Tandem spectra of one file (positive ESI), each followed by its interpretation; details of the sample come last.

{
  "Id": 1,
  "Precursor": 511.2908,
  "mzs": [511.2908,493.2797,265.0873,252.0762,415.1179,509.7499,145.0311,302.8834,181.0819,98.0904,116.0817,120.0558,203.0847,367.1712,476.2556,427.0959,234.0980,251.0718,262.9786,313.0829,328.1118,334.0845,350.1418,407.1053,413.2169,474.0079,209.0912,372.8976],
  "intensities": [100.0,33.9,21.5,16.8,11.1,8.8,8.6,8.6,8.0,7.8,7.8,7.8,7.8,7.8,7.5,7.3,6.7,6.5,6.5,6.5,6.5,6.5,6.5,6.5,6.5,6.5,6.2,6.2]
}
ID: Neutral losses: H2O to 493.2797, H2O + NH3 to 476.2556. Low-mass fragments fit 120.0558 C6H6N3+, 116.0817 C4H10N3O+. Formula candidates: C28H39N4O5+ (score 0.21, explains 50%). Observed at 0.6 min.

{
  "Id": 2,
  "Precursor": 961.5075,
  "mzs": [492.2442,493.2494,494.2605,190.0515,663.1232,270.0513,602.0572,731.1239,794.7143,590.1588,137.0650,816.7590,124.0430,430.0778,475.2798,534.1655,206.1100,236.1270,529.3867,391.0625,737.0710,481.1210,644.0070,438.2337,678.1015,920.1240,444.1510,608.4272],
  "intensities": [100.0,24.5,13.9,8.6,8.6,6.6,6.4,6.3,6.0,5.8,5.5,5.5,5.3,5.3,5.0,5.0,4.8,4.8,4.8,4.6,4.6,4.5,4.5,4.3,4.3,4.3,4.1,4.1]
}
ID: Ion C52H70N6NaO10+, likely [2M+Na]+ of C26H35N3O5; structure open. Another ion of the same compound would help confirm this. Observed at 2.7 min.
Peak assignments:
- 270.0513 C13H8N3O4+

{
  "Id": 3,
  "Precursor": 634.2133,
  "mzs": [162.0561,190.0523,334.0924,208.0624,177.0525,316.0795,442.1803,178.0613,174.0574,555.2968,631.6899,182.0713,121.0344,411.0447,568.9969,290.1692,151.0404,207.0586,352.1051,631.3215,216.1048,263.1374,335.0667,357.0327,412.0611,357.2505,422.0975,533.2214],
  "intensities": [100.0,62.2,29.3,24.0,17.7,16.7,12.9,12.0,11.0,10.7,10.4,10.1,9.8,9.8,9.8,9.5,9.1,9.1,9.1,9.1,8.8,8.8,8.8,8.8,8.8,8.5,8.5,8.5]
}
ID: Ion formula probably C29H38Cl2N7O3S+. Observed at 3.2 min.
Peak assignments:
- 412.0611 C21H16Cl2N3O2+
- 411.0447 C17H17Cl2N4O2S+
- 352.1051 C11H20Cl2N7O2+
- 316.0795 C20H14NOS+
- 290.1692 C16H24N3S+
- 263.1374 C9H20ClN6O+
- 216.1048 C10H18NO2S+
- 208.0624 C11H6N5+
- 207.0586 C10H11N2OS+
- 177.0525 C6H5N6O+

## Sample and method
Organism or sample type: Homo sapiens
Mass spectrometer: impact
Run details: material: feces; method: C18 reverse phase, ESI positive, Maxis Impact HD; extract: ethanol-water (9:1); clinical group: healthy; time: day 0
Project: Malawi Legume Study
Keywords: Stool, metabolomics
MassIVE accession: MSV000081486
